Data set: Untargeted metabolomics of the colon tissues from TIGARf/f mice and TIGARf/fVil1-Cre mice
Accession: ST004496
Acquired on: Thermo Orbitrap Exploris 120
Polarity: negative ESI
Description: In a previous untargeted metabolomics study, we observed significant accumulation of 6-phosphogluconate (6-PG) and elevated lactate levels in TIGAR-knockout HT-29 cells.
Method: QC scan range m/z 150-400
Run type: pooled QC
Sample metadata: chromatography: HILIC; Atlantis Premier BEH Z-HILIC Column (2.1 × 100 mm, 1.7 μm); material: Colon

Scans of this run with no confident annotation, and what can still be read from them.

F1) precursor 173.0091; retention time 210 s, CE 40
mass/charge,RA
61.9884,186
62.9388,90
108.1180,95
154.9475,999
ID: Ion formula probably C6H5O6-. Some main peaks are unassigned, so the spectrum may be mixed. The spectrum may be mixed.

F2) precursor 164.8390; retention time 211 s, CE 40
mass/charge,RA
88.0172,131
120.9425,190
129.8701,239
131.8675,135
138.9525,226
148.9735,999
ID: Reads as inorganic or metal-containing ion. (p = 0.65)

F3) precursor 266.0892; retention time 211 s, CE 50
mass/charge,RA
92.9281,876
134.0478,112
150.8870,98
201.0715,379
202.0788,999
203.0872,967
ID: Ion formula probably C10H12N5O4-. Some main peaks are unassigned, so the spectrum may be mixed.
